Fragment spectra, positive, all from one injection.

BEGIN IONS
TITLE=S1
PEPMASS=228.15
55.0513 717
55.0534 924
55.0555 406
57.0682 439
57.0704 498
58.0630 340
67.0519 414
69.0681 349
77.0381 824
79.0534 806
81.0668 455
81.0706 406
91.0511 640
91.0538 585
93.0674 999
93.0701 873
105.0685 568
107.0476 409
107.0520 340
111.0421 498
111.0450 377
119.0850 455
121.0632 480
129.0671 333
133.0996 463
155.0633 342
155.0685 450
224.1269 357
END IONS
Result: Small ions: 93.0701 C7H9+, 57.0704 C4H9+. Retention 14.4 min.

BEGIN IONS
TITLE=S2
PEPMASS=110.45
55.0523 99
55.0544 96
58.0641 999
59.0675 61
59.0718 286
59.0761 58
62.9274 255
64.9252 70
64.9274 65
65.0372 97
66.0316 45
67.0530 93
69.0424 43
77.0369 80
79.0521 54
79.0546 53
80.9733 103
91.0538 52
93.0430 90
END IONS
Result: No annotation. Retention 14.3 min.

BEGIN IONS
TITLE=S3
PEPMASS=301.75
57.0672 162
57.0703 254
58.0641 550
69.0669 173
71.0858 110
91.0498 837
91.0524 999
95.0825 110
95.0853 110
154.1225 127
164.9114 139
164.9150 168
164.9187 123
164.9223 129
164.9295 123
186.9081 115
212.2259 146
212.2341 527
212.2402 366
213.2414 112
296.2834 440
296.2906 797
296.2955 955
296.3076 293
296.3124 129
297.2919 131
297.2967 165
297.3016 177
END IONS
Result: Small ions: 95.0853 C7H11+, 71.0858 C5H11+, 57.0703 C4H9+. Retention 14.3 min.

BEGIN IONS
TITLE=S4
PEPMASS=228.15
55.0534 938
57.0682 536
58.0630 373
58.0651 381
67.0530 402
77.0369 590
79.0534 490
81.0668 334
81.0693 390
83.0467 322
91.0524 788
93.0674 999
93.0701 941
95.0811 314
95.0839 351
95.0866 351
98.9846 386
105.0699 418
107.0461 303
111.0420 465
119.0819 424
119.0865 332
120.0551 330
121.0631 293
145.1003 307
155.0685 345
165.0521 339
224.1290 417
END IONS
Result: Small ions: 105.0699 C8H9+, 93.0701 C7H9+, 58.0651 C3H8N+. Retention 14.3 min.

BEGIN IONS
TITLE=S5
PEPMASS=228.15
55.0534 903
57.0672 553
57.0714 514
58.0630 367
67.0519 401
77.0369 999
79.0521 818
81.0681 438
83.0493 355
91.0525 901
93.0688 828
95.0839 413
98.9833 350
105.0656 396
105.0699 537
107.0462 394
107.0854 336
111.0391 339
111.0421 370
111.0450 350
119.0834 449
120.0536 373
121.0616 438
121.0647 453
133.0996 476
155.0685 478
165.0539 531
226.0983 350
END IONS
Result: Small ions: 107.0854 C8H11+, 105.0699 C8H9+. Retention 14.3 min.

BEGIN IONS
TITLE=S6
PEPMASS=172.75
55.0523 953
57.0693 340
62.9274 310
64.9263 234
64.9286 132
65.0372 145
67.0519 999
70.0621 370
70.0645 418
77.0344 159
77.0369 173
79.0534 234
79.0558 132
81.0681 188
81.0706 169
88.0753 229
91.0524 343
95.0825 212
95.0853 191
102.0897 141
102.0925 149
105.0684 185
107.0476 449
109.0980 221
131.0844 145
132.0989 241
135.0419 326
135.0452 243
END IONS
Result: Unassigned. Retention 14.3 min.

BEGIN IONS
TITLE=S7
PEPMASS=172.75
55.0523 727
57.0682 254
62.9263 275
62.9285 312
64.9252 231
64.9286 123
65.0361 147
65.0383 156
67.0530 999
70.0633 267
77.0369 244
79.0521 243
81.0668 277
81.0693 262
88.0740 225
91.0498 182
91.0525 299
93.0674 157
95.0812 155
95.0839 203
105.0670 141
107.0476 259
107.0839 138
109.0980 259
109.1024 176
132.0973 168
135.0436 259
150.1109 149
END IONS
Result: Unassigned. Retention 14.3 min.

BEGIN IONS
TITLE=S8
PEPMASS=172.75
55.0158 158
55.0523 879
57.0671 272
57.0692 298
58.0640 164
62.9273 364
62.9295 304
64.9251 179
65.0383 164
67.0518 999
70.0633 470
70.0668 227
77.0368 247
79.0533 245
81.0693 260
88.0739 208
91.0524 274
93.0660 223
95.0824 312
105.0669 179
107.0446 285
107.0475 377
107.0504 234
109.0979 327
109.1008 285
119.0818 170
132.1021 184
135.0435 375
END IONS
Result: No annotation. Retention 14.4 min.

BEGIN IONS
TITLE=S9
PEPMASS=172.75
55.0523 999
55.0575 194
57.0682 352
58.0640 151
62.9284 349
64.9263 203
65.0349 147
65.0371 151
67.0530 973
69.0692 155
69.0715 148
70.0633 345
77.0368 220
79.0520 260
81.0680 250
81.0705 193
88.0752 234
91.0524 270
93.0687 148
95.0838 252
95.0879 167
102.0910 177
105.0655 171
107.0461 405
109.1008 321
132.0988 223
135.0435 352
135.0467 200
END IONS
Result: No annotation. Retention 14.4 min.

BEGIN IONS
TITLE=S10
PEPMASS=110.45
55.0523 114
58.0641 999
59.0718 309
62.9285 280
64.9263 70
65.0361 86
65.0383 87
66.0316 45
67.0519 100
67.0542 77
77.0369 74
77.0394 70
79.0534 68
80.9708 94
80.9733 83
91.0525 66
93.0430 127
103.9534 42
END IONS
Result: Unassigned. Retention 14.3 min.

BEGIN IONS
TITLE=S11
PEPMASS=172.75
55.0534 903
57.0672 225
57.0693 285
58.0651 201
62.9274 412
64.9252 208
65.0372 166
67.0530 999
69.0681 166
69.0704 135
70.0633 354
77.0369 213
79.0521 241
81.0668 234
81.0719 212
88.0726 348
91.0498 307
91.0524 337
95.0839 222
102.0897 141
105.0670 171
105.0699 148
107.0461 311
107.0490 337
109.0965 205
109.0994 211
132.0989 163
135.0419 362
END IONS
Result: No annotation. Retention 14.3 min.

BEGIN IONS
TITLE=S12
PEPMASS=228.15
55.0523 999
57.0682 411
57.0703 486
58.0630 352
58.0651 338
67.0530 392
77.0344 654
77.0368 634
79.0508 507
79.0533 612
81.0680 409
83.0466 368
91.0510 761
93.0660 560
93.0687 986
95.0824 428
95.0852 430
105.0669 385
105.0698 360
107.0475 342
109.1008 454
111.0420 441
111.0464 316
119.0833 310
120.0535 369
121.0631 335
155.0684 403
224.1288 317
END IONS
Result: Small ions: 109.1008 C8H13+, 105.0698 C8H9+, 95.0852 C7H11+, 58.0651 C3H8N+, 57.0703 C4H9+. Retention 14.4 min.

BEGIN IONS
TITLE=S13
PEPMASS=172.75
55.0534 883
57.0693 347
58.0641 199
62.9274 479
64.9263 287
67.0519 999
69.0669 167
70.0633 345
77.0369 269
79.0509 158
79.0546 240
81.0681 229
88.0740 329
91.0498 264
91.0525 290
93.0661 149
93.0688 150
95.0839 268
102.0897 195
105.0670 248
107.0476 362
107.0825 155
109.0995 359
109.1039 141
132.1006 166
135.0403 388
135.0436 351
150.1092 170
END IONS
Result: Unknown. Retention 14.4 min.

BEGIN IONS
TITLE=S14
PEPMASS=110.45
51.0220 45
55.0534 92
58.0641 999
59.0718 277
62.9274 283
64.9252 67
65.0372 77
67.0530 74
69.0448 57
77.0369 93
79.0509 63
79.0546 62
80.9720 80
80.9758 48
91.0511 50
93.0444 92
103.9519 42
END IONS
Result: No confident match or formula. Retention 14.4 min.

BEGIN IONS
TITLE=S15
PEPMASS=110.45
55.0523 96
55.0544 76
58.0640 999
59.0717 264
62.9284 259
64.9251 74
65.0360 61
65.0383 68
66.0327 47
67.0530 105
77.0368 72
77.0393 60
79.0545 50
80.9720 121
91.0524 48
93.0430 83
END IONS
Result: No annotation. Retention 14.4 min.

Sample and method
Study organism: Water
Study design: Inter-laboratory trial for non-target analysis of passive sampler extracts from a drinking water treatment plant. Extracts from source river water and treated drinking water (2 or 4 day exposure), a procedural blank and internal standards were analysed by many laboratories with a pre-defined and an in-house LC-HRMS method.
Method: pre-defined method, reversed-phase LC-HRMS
Material: drinking water passive sampler extract
Keywords: Network
